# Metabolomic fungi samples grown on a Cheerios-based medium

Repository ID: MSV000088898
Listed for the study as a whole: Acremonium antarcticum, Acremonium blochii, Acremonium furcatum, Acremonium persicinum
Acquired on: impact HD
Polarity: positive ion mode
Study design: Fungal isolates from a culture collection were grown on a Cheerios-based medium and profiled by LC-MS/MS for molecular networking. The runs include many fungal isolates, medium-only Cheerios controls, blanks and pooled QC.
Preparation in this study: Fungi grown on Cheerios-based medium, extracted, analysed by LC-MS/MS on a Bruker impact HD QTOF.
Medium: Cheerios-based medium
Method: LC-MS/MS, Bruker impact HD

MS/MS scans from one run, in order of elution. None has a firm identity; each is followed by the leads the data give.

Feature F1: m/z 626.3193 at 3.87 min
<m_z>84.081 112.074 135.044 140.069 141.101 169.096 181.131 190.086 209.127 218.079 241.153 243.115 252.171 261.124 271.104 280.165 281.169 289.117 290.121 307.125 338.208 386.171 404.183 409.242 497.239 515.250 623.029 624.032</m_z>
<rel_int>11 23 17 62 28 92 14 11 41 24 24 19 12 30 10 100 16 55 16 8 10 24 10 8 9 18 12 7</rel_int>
<ann>"C5H10N+" "" "C8H7O2+" "" "C7H13N2O+" "" "" "C11H12NO2+" "C11H17N2O2+" "" "C12H21N2O3+" "C19H15+" "C13H22N3O2+" "C14H17N2O3+" "C10H15N4O5+" "C14H22N3O3+" "" "C15H17N2O4+" "" "C10H19N4O7+" "C17H28N3O4+" "" "" "C20H33N4O5+" "" "" "" ""</ann>
-> Likely formula C32H43N5O8 ([M+H]+, ion C32H44N5O8+). Class: Peptidomimetics. (p = 0.79)

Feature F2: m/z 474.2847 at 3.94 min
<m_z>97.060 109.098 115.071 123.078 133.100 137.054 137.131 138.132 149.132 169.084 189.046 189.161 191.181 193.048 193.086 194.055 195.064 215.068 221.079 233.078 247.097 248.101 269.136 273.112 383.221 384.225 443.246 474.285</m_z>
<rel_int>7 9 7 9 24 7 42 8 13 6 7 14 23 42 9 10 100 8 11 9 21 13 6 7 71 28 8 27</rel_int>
<ann>"" "" "" "" "C10H13+" "" "" "" "C11H17+" "" "" "" "" "C10H9O4+" "C11H13O3+" "" "C10H11O4+" "C13H11O3+" "C12H13O4+" "" "C14H15O4+" "" "C14H21O5+" "C16H17O4+" "C24H31O4+" "" "" "C27H40NO6+ (precursor)"</ann>
-> Likely formula C27H36O6 ([M+NH4]+, ion C27H40NO6+). (p = 0.84)

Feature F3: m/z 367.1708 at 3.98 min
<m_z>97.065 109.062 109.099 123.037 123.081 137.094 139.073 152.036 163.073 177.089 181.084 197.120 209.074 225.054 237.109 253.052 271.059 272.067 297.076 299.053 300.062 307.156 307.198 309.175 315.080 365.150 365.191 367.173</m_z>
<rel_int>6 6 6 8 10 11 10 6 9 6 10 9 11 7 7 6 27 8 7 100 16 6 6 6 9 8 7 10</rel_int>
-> Ion formula probably C17H28NaO7+. This scan alone may not settle the call. Some main peaks are unassigned, so the spectrum may be mixed.
